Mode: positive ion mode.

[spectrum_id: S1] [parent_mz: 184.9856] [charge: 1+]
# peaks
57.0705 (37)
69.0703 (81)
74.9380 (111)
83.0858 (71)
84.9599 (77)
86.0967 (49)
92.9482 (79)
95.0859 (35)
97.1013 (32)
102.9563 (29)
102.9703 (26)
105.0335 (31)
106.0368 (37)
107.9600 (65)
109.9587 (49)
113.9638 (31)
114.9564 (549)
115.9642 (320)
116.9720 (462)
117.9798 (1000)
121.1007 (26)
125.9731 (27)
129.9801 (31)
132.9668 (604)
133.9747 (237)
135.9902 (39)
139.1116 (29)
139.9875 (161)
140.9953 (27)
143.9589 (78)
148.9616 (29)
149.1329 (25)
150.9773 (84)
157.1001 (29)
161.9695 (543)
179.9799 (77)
Reads as inorganic or metal-containing ion. (p = 0.80). Observed at 1362 s.

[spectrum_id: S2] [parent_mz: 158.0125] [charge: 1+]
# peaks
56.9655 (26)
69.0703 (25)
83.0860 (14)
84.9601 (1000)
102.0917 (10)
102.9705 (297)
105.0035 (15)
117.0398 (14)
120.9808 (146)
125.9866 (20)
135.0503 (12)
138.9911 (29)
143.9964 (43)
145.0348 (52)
Likely calcium adduct ion: CaC4H8NO3+. (p = 0.67). Observed at 1364 s.

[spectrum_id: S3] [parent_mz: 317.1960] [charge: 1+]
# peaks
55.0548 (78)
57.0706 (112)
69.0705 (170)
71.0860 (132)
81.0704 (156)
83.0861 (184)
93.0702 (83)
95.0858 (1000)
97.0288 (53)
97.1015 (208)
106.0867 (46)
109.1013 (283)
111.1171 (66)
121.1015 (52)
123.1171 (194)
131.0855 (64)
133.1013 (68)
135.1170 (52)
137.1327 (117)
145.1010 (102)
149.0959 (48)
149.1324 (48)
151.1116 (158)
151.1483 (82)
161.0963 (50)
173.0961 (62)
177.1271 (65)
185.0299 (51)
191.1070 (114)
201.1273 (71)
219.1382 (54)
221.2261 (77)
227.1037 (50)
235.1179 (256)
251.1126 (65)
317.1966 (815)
Precursor loses C6H12O6 to 137.1327. Candidate ion formulas, none certain: C16H29O6+ (score 0.85, explains 92%). If right, neutral C16H28O6, [M+H]+. If C16H29O6+: assigned ions: 235.1179 C10H19O6+, 219.1382 C14H19O2+, 201.1273 C14H17O+, 173.0961 C12H13O+, 161.0963 C11H13O+, 151.1483 C11H19+, 151.1116 C10H15O+, 149.1324 C11H17+, 149.0959 C10H13O+, 145.1010 C11H13+, 137.1327 C10H17+, 135.1170 C10H15+, 133.1013 C10H13+, 131.0855 C10H11+, 123.1171 C9H15+, 121.1015 C9H13+, 111.1171 C8H15+, 109.1013 C8H13+, 97.1015 C7H13+, 97.0288 C5H5O2+, 95.0858 C7H11+, 93.0702 C7H9+, 83.0861 C6H11+, 81.0704 C6H9+, 71.0860 C5H11+, 69.0705 C5H9+, 57.0706 C4H9+, 55.0548 C4H7+. Observed at 1364 s.

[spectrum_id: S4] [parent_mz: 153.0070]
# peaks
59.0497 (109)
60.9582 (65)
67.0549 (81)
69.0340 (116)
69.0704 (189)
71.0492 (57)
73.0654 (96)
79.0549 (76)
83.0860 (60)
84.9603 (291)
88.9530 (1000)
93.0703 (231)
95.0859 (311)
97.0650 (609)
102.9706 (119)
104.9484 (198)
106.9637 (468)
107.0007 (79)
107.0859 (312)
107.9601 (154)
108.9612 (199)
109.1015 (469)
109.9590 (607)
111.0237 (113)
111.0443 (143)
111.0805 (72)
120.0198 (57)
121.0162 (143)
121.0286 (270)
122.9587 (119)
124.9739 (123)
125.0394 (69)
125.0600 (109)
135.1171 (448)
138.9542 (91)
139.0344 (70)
Not annotated. Observed at 1365 s.

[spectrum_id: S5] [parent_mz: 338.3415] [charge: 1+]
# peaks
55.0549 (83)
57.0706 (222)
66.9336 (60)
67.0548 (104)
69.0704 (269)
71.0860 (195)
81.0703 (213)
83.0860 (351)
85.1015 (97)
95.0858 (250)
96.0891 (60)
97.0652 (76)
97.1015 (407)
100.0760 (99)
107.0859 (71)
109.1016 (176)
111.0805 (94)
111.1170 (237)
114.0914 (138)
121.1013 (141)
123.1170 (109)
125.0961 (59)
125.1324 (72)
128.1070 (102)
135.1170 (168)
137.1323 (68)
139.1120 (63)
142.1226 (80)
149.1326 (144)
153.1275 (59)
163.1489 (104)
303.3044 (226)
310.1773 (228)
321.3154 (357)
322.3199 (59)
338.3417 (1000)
Likely formula C22H43NO ([M+H]+, ion C22H44NO+). (p = 0.94). Observed at 1365 s.
Peak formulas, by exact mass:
- m/z 55.0549 C4H7+
- m/z 57.0706 C4H9+
- m/z 67.0548 C5H7+
- m/z 69.0704 C5H9+
- m/z 71.0860 C5H11+
- m/z 81.0703 C6H9+
- m/z 83.0860 C6H11+
- m/z 85.1015 C6H13+
- m/z 95.0858 C7H11+
- m/z 97.0652 C6H9O+
- m/z 97.1015 C7H13+
- m/z 100.0760 C5H10NO+
- m/z 107.0859 C8H11+
- m/z 109.1016 C8H13+
- m/z 111.0805 C7H11O+
- m/z 111.1170 C8H15+
- m/z 114.0914 C6H12NO+
- m/z 121.1013 C9H13+
- m/z 123.1170 C9H15+
- m/z 125.0961 C8H13O+
- m/z 125.1324 C9H17+
- m/z 128.1070 C7H14NO+
- m/z 135.1170 C10H15+
- m/z 137.1323 C10H17+
- m/z 139.1120 C9H15O+ (C13H29N lost)
- m/z 142.1226 C8H16NO+ (C14H28 lost)
- m/z 149.1326 C11H17+ (C11H27NO lost)
- m/z 153.1275 C10H17O+ (C12H27N lost)
- m/z 163.1489 C12H19+ (C10H25NO lost)
- m/z 303.3044 C22H39+ (H2O + NH3 lost)
- m/z 321.3154 C22H41O+ (NH3 lost)
- m/z 338.3417 precursor

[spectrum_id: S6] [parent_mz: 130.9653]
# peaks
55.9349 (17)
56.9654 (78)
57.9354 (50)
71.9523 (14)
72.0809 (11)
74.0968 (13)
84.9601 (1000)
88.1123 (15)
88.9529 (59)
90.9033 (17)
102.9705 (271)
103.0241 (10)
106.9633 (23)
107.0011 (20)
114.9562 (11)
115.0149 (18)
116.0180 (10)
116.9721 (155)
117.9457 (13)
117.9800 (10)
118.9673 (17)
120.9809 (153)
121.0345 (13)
Reads as inorganic or metal-containing ion. (p = 0.80). Observed at 1366 s.

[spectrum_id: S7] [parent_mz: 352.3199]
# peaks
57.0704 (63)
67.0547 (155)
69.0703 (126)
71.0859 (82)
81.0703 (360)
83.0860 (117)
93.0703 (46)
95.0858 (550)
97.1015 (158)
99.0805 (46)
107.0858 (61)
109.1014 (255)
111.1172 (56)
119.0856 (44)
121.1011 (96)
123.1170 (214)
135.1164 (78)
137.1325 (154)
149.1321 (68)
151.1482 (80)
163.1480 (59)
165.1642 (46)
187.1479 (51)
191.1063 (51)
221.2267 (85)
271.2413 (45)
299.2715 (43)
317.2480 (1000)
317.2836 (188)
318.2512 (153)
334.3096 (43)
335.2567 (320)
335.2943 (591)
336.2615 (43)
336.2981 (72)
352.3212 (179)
Ion formula C22H42NO2+; adduct and structure open. (p = 0.98). Observed at 1368 s.
Peak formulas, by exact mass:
- m/z 57.0704 C4H9+
- m/z 67.0547 C5H7+
- m/z 69.0703 C5H9+
- m/z 71.0859 C5H11+
- m/z 81.0703 C6H9+
- m/z 83.0860 C6H11+
- m/z 93.0703 C7H9+
- m/z 95.0858 C7H11+
- m/z 97.1015 C7H13+
- m/z 99.0805 C6H11O+
- m/z 107.0858 C8H11+
- m/z 109.1014 C8H13+
- m/z 111.1172 C8H15+
- m/z 119.0856 C9H11+
- m/z 121.1011 C9H13+
- m/z 123.1170 C9H15+
- m/z 135.1164 C10H15+
- m/z 137.1325 C10H17+
- m/z 149.1321 C11H17+
- m/z 151.1482 C11H19+
- m/z 163.1480 C12H19+ (C10H23NO2 lost)
- m/z 165.1642 C12H21+ (C10H21NO2 lost)
- m/z 187.1479 C14H19+ (C8H23NO2 lost)
- m/z 221.2267 C16H29+ (C6H13NO2 lost)
- m/z 317.2836 C22H37O+ (H2O + NH3 lost)
- m/z 335.2943 C22H39O2+ (NH3 lost)
- m/z 352.3212 precursor

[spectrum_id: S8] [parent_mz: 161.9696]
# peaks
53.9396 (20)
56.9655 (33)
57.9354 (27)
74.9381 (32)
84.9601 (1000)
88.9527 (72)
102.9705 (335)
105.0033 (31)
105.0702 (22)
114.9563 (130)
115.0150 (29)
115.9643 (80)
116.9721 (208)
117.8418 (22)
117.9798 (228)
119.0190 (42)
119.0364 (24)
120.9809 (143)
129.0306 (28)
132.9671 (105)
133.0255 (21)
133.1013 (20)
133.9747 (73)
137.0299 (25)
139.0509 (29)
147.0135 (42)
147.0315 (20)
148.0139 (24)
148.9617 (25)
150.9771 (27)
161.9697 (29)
Reads as inorganic or metal-containing ion. (p = 0.80). Observed at 1369 s.

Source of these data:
Species: Pavona decussata
Instrument: ThermoTM Q-ExactiveTM mass spectrometer
Preparation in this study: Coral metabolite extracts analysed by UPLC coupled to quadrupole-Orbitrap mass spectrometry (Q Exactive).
Sample: material: coral
Data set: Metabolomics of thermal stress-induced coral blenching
